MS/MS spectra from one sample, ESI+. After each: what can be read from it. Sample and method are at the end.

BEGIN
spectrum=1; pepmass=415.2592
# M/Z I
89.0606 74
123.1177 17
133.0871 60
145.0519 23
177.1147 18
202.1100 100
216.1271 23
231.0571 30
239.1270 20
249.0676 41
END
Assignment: Composition C18H39O10+; not identified further. This scan alone may not settle the call. Some main peaks are unassigned, so the spectrum may be mixed. Eluted at 3.0 min.

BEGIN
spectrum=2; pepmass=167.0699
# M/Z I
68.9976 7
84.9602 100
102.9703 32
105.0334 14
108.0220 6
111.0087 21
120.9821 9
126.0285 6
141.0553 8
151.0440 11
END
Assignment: Ion formula probably C9H11O3+. This scan alone may not settle the call. Some main peaks are unassigned, so the spectrum may be mixed. Eluted at 2.0 min.

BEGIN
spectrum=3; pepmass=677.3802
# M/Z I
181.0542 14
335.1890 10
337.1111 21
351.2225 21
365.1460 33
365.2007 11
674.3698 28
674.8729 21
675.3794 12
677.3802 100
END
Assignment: No confident formula. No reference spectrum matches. Eluted at 3.9 min.

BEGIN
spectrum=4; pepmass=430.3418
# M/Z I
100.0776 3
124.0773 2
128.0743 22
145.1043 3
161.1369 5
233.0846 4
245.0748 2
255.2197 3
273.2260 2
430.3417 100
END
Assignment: Small ions: 100.0776 C5H10NO+. No confident formula. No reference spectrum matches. Eluted at 4.1 min.

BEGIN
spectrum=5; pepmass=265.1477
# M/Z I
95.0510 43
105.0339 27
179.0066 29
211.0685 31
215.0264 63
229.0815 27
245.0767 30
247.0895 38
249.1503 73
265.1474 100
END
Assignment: Small ions: 95.0510 C6H7O+. No confident formula. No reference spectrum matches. Eluted at 4.2 min.

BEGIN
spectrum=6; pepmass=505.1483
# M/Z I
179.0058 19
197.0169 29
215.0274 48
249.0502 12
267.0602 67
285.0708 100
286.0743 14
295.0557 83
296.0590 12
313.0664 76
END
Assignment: Reads as iron adduct ion (FeC17H34N2O10Na+). Eluted at 3.7 min.

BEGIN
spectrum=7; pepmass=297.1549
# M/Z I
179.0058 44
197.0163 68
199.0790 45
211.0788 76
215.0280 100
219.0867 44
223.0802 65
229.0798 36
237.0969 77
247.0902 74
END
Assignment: Likely metal adduct ion. Eluted at 3.8 min.

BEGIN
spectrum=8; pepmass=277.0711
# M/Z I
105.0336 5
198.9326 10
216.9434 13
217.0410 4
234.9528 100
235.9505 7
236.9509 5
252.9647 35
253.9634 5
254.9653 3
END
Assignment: Likely inorganic or metal-containing ion. Eluted at 1.9 min.

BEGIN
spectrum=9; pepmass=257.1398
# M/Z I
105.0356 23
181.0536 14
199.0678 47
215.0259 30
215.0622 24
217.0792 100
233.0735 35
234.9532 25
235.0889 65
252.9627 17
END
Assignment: No confident formula. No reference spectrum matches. Eluted at 3.0 min.

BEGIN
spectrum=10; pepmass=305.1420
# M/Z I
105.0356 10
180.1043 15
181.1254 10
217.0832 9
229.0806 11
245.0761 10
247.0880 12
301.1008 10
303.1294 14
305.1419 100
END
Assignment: No confident formula. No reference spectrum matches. Eluted at 3.8 min.

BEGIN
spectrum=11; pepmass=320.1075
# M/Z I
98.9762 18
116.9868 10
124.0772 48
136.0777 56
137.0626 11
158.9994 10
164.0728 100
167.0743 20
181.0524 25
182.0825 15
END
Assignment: Tentative formulas, best first: C15H18N3O3S+ (93% of fragment height). If right, neutral C15H17N3O3S, [M+H]+. Under C15H18N3O3S+: fragments: 182.0825 C9H12NO3+, 137.0626 C5H13O2S+, 124.0772 C7H10NO+. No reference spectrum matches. Eluted at 3.1 min.

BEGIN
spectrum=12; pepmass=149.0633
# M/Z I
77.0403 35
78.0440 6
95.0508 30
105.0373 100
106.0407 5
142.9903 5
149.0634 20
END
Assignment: Tentative formulas, best first: C6H13O2S+ (75% of fragment height). Under C6H13O2S+: peaks explained: 105.0373 C4H9OS+, 95.0508 C6H7O+. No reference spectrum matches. Eluted at 4.1 min.

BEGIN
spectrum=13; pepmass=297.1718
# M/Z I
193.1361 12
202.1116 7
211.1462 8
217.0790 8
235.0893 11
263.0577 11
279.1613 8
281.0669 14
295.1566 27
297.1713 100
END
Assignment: Losses from the precursor: H2O to 279.1613. No confident formula. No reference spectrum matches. Eluted at 3.0 min.

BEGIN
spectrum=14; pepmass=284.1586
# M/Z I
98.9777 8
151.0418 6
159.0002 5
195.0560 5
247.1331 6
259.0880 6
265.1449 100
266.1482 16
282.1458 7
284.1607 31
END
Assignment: Tentative formulas, best first: C13H22N3O4+ (48% of fragment height). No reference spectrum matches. Eluted at 2.9 min.

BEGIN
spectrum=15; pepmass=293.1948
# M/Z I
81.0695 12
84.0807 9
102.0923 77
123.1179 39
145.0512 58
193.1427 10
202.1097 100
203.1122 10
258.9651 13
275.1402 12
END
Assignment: Small ions: 123.1179 C9H15+, 84.0807 C5H10N+. No confident formula. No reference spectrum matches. Eluted at 2.6 min.

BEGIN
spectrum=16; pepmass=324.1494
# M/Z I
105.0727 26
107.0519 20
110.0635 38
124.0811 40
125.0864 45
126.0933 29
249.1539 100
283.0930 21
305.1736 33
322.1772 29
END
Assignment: Small ions: 126.0933 C7H12NO+. No confident formula. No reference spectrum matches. Eluted at 4.1 min.

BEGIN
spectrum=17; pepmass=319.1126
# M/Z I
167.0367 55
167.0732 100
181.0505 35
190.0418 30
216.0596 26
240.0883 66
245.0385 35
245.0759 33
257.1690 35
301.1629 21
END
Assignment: Tentative formulas, best first: C16H19N2O3S+ (82% of fragment height). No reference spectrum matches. Eluted at 3.4 min.

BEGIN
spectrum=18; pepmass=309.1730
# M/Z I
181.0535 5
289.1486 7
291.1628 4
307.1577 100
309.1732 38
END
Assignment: Tentative formulas, best first: C14H29O5S+ (67% of fragment height); C17H26ClN2O+ (60% of fragment height); C18H21N4O+ (60% of fragment height). If right, neutral C14H28O5S, [M+H]+. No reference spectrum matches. Eluted at 3.6 min.

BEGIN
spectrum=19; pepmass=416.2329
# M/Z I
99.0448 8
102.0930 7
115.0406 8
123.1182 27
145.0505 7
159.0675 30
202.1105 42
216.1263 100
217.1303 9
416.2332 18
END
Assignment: Likely formula C20H33NO8 ([M+H]+, ion C20H34NO8+). Some main peaks are unassigned, so the spectrum may be mixed. Eluted at 2.9 min.

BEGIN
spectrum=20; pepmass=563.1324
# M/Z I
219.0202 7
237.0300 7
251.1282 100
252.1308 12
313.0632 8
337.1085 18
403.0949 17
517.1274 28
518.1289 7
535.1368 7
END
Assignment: Losses from the precursor: CH2O2 to 517.1274. Tentative formulas, best first: C28H23N2O11+ (97% of fragment height); C26H28O12P+ (100% of fragment height). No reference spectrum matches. Eluted at 2.5 min.

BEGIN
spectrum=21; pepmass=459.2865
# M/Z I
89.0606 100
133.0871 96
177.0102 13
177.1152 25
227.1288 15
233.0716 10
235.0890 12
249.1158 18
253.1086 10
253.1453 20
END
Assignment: Likely decaethylene glycol, OCCOCCOCCOCCOCCOCCOCCOCCOCCOCCO (C20H42O11, [M+H]+). This scan alone may not settle the call. Eluted at 3.1 min.
Fragment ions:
  89.0606 C4H9O2+ from *CCOCCO
  133.0871 C6H13O3+ from *CCOCCOCCO
  227.1288 C12H19O4+
Candidates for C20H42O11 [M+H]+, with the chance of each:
  decaethylene glycol, OCCOCCOCCOCCOCCOCCOCCOCCOCCOCCO (0.77)
  none of these (0.23)

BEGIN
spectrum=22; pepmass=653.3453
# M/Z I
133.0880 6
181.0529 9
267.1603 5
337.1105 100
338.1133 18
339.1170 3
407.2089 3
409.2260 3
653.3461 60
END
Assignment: No confident formula. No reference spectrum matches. Eluted at 3.4 min.

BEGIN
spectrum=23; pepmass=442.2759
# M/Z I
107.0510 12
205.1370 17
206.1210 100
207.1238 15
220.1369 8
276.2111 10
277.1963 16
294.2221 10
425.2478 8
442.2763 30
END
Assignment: Likely formula C25H35N3O4 ([M+H]+, ion C25H36N3O4+). Some main peaks are unassigned, so the spectrum may be mixed. Eluted at 3.1 min.

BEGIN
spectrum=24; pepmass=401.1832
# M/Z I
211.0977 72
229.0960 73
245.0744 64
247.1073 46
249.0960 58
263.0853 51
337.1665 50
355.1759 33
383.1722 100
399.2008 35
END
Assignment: Losses from the precursor: H2O to 383.1722, CH2O2 to 355.1759, CH2O2 + H2O to 337.1665. No confident formula. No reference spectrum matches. Eluted at 3.5 min.

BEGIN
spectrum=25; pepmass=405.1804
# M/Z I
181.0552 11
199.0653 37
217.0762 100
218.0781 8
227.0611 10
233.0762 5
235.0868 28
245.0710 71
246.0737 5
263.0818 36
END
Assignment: Tentative formulas, best first: C19H25N4O6+ (100% of fragment height). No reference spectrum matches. Eluted at 1.0 min.

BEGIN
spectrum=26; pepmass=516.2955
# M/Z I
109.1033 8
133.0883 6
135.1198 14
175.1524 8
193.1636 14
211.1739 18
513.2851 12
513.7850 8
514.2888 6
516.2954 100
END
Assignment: No confident formula. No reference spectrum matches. Eluted at 3.9 min.

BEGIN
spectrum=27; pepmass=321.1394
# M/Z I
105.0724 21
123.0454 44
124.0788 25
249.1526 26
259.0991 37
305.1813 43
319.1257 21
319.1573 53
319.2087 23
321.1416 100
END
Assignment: No confident formula. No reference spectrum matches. Eluted at 4.1 min.

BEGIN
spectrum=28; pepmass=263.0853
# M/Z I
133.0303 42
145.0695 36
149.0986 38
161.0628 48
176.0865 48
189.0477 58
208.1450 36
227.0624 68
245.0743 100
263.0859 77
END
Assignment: Losses from the precursor: H2O to 245.0743, 2 H2O to 227.0624. No confident formula. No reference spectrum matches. Eluted at 3.5 min.

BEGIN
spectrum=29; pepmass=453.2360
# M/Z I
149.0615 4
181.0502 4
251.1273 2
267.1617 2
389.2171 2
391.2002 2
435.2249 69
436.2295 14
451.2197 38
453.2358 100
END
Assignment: Losses from the precursor: H2O to 435.2249. Tentative formulas, best first: C21H33N4O7+ (100% of fragment height). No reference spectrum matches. Eluted at 2.9 min.

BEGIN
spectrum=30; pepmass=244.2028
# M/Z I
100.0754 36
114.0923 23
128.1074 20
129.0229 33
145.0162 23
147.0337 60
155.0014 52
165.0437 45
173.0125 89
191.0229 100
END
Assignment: Composition C12H26N3O2+; not identified further. This scan alone may not settle the call. Some main peaks are unassigned, so the spectrum may be mixed. Eluted at 0.4 min.

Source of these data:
Organism or sample type: Homo sapiens
Instrument: impact
Extract: methanol-water (1:1)
Clinical group: type 1 diabetes
Material: feces
Method: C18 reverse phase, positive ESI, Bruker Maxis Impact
Project: SEED Grants - - Fecal
